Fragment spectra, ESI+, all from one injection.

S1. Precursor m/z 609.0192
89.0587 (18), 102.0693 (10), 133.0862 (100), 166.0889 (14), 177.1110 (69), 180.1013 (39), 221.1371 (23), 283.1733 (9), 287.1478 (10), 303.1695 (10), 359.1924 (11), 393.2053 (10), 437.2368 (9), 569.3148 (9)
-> No confident match or formula. Retention 3.4 min.

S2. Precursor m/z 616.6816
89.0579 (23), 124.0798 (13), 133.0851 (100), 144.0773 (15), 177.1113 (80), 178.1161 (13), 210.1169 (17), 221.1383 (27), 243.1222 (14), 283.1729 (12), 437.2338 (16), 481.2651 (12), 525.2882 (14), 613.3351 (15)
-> No annotation. Retention 3.4 min.

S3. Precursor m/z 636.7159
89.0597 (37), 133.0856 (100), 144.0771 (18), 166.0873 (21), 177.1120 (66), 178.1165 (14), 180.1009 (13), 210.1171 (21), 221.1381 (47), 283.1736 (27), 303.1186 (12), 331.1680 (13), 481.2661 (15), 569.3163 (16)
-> Fragments with one fitting formula: 166.0873 C9H12NO2+, 89.0597 C4H9O2+. Possible markers: 89.0597 (polyethylene glycol unit). Retention 3.5 min.

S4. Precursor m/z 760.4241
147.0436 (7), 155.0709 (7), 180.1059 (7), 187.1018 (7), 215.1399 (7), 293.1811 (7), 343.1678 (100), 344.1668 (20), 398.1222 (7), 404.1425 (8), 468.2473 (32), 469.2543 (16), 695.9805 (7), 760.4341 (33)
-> Fragments with one fitting formula: 155.0709 C8H11O3+. Retention 3.9 min.

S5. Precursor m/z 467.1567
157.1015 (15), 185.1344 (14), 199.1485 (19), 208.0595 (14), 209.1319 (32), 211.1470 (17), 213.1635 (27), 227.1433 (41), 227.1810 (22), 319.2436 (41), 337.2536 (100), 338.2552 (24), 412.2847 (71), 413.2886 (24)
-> Fragments with one fitting formula: 157.1015 C12H13+. Retention 4.0 min.

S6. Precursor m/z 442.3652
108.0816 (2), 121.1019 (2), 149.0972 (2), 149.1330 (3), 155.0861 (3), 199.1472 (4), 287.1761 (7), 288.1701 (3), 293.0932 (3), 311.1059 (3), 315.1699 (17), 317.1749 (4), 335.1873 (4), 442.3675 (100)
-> Fragments with one fitting formula: 155.0861 C12H11+, 149.1330 C11H17+, 149.0972 C10H13O+, 121.1019 C9H13+, 108.0816 C7H10N+. Retention 4.3 min.

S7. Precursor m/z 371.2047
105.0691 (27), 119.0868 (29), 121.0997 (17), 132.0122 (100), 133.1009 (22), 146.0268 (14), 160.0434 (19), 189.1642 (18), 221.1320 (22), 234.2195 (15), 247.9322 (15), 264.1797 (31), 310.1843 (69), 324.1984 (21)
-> Fragments with one fitting formula: 133.1009 C10H13+. Retention 4.7 min.

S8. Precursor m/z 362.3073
91.0544 (60, C7H7+), 92.0565 (6), 105.0333 (9, C7H5O+), 165.0916 (7, C10H13O2+), 176.0287 (7), 179.0843 (6), 213.1782 (6), 270.2003 (10), 270.2431 (100, C16H32NO2+), 271.2448 (12), 291.2823 (10), 318.2766 (10), 321.2142 (7), 362.3048 (93, C23H40NO2+ precursor)
-> Ion formula C23H40NO2+; adduct and structure open. A better scan would help confirm this. Retention 4.8 min.
Candidates for C23H40NO2 [M]+, with the chance of each: Benzyl-(1-ethoxycarbonyl-undecyl)-dimethyl-ammonium, CCCCCCCCCCC(C(=O)OCC)[N+](C)(C)Cc1ccccc1 0.16; other 0.84

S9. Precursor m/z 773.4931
169.1030 (7), 181.0496 (6), 225.1254 (8, C14H18NaO+), 299.1409 (6), 315.2393 (9), 376.2560 (9), 379.3104 (7), 398.2429 (100), 399.2070 (12), 399.2497 (10), 434.1761 (6), 487.3293 (9), 593.3458 (6), 676.2751 (6)
-> Tentatively CC(C)(C)C(=O)Nc1cc(NC(=O)C(C)(C)C)cc(NC(=O)C(C)(C)C)c1 (C21H33N3O3, [2M+Na]+). Class: Benzene and substituted derivatives. Another ion of the same compound would help confirm this. Retention 5.3 min.

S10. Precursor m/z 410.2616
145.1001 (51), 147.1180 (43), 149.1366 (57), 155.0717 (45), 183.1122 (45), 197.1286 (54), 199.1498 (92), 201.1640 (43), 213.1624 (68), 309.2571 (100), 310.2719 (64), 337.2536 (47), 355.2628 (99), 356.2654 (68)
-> No confident match or formula. Retention 5.5 min.

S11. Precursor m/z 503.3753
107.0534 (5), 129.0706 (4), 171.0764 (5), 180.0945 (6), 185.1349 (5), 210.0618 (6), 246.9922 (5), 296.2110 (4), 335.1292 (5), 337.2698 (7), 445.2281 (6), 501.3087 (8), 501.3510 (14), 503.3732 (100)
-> Ion formula probably C31H51O5+. Retention 5.6 min.

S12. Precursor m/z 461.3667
93.0704 (8, C7H9+), 133.1047 (12), 149.0934 (14), 161.0977 (8), 161.1337 (12, C12H17+), 165.0920 (100, C10H13O2+), 176.1152 (8), 177.0926 (15), 187.1477 (8, C14H19+), 189.0872 (9), 191.1083 (9), 203.1070 (25, C13H15O2+), 205.1208 (9), 459.3421 (18)
-> C29H49O4+; most likely C29H48O4 as [M+H]+. No structure assigned. A better scan would help confirm this. Retention 6.5 min.
Candidates for C29H48O4 [M+H]+, with the chance of each: 13'-carboxy-alpha-tocopherol, Cc1c(C)c2c(c(C)c1O)CCC(C)(CCCC(C)CCCC(C)CCCC(C)C(=O)O)O2 0.32; other 0.68

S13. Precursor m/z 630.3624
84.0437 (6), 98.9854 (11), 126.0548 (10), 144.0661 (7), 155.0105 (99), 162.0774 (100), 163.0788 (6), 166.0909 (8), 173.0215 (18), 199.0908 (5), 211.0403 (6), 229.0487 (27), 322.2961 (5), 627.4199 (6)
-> Fragments with one fitting formula: 144.0661 C6H10NO3+, 84.0437 C4H6NO+. Retention 6.6 min.

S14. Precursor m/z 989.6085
98.9854 (22), 155.0126 (100), 155.0718 (13), 163.1553 (7), 173.0215 (38, C3H10O6P+), 211.0454 (11, C6H11O8+), 229.0486 (66), 247.0616 (21, C13H11O5+), 323.2964 (9, C21H39O2+), 495.3156 (23), 496.3165 (12), 499.3417 (10), 517.2907 (16), 533.2596 (10)
-> Tentatively the lipid LPG O-18:2 (C24H47O8P, [2M+H]+). Another ion of the same compound would help confirm this. Retention 8.0 min.

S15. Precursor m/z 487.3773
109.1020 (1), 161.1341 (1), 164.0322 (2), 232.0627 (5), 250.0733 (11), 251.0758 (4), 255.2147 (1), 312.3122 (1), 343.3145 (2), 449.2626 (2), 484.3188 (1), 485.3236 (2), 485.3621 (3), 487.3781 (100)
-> Fragments with one fitting formula: 109.1020 C8H13+. Retention 8.4 min.

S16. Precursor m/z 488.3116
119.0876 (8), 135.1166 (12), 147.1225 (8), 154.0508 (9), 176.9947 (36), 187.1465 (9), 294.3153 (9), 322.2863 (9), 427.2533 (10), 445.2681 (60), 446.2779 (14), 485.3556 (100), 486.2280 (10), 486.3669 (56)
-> Ion formula probably C23H48NNaO6P+. Much of the strong signal is not assigned to this ion. Retention 8.8 min.

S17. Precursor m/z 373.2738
107.0874 (8), 109.0645 (9, C7H9O+), 121.1002 (11), 137.0605 (57, C8H9O2+), 149.0958 (18, C10H13O+), 151.0748 (14, C9H11O2+), 163.0782 (48), 177.0918 (100, C11H13O2+), 178.0972 (24), 191.1088 (35), 192.1073 (10), 247.9354 (9), 311.1871 (9), 373.2741 (8, C24H37O3+ precursor)
-> Ion formula probably C24H37O3+. Retention 8.9 min.

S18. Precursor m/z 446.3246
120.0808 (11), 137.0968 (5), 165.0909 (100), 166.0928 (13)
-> Fragments with one fitting formula: 137.0968 C9H13O+, 120.0808 C8H10N+. Retention 9.3 min.

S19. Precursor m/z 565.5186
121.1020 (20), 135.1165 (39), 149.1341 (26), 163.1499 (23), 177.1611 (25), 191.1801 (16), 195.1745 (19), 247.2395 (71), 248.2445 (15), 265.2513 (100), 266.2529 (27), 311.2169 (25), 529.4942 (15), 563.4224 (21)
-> Precursor loses 2 H2O to 529.4942. Fragments with one fitting formula: 135.1165 C10H15+, 121.1020 C9H13+. Retention 12.1 min.

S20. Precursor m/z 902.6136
147.1191 (4), 216.1825 (5), 321.2575 (6), 339.2649 (14, C17H40O4P+), 356.2649 (5), 357.2771 (14, C24H37O2+), 405.2946 (4), 492.3088 (100), 493.3133 (31), 494.3116 (15, C27H44NO7+), 508.3001 (11, C28H44O8+•), 509.3042 (5), 864.5676 (6), 865.5876 (5)
-> Ion formula probably C48H89NO12P+. Retention 12.2 min.

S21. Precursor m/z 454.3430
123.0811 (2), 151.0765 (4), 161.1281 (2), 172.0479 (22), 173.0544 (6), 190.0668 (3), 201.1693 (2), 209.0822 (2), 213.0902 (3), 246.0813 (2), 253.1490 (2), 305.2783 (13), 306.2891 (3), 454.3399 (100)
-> Fragments with one fitting formula: 151.0765 C9H11O2+, 123.0811 C8H11O+. Retention 12.3 min.

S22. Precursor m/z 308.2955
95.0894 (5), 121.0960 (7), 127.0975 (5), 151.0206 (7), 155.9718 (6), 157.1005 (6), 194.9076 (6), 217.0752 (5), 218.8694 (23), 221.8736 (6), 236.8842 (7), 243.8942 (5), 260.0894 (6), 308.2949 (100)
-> Unassigned. Retention 12.4 min.

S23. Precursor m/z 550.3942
159.1218 (7), 165.0916 (100, C10H13O2+), 167.0967 (6), 172.9152 (6), 181.0490 (5, C9H9O4+), 181.0733 (6), 205.1235 (10, C13H17O2+), 264.2605 (11), 267.1630 (6, C12H27O4S+), 334.1505 (7), 429.3731 (7, C29H49O2+), 491.2911 (6), 494.0027 (9), 495.0005 (9)
-> Ion formula probably C32H56NO4S+. Retention 12.5 min.

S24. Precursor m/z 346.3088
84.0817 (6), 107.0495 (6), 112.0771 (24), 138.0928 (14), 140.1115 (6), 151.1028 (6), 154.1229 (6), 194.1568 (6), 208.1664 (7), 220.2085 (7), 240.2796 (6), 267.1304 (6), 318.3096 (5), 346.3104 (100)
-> Ion formula probably C23H40NO+. A better scan would help confirm this. Retention 12.9 min.

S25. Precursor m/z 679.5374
184.0754 (9, C12H10NO+), 262.2571 (5), 294.2805 (8, C19H36NO+), 312.2936 (13), 326.3091 (15), 508.5258 (4), 520.5068 (9, C34H66NO2+), 538.4128 (5), 538.4576 (6, C29H65NO5P+), 538.5204 (100, C34H68NO3+), 539.4412 (5, C29H64O6P+), 539.5236 (25), 540.5139 (7), 677.6015 (4)
-> Ion formula C36H76N2O7P+; adduct and structure open. Class: Organic phosphoric acids and derivatives. A better scan would help confirm this. Retention 13.4 min.

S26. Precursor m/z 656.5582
123.0429 (5), 159.1186 (6), 173.1301 (5), 175.1346 (6, C12H17N+•), 217.1926 (6), 282.2806 (48, C18H36NO+), 283.2852 (9), 310.2616 (6), 355.2620 (7, C24H35O2+), 527.4837 (6, C36H63O2+), 626.5598 (7), 639.5262 (6), 653.4849 (5), 656.5580 (100, C42H74NO4+ precursor)
-> Ion formula probably C42H74NO4+. A better scan would help confirm this. Retention 13.8 min.

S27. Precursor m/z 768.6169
117.0916 (6, C6H13O2+), 177.1638 (6, C13H21+), 184.0717 (10), 195.1365 (17), 203.1813 (7), 223.1624 (6), 339.2688 (16, C24H35O+), 341.2809 (9), 357.2797 (100, C24H37O2+), 358.2812 (32), 359.2932 (48, C24H39O2+), 360.2902 (9, C23H38NO2+), 715.5633 (10, C48H75O4+), 716.5751 (10)
-> Tentatively CC(CCC(=O)OC1CCC2(C)C(CCC3C2CC(O)C2(C)C(C(C)CCC(=O)O)CCC32)C1)C1CCC2C3CCC4CC(O)CCC4(C)C3CCC12C or a related isomer (C48H78O6, [M+NH4]+). Class: Steroids and steroid derivatives. Retention 15.2 min.
Candidates for C48H78O6 [M+NH4]+, with the chance of each: CC(CCC(=O)O)C1CCC2C3CCC4CC(OC(=O)CCC(C)C5CCC6C7C(O)CC8CC(O)CCC8(C)C7CCC56C)CCC4(C)C3CCC12C 0.15; CC(CCC(=O)OC1CCC2(C)C(C1)CC(O)C1C2CC(O)C2(C)C(C(C)CCC(=O)O)CCC12)C1CCC2C3CCC4CCCCC4(C)C3CCC12C 0.09; CC(CCC(=O)OC(=O)CCC(C)C1CCC2C3C(O)CC4CC(O)CCC4(C)C3CC(O)C12C)C1CCC2C3CCC4CCCCC4(C)C3CCC12C 0.06; CC(CCC(=O)OC1CCC2(C)C(CCC3C2CC(O)C2(C)C(C(C)CCC(=O)O)CCC32)C1)C1CCC2C3CCC4CC(O)CCC4(C)C3CCC12C 0.06; CC(CCC(=O)O)C1CCC2C3CCC4CC(OC(=O)CCC(C)C5CCC6C7CC(O)C8CC(O)CCC8(C)C7CCC56C)CCC4(C)C3CCC12C 0.06; other 0.58

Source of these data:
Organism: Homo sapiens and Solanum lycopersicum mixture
Instrument: maXis
Study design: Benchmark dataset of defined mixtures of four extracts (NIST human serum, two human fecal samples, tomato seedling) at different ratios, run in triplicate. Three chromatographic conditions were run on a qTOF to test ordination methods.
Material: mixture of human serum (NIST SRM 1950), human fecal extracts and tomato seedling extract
Extract: 70/30 methanol/water, SPE Oasis HLB
Serum percent: 0
Project: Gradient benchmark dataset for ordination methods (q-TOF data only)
Keywords: Non targeted LC-MS/MS, metabolomics, Benchmarking dataset, Gradient benchmarking dataset, Pyramid benchmarking dataset
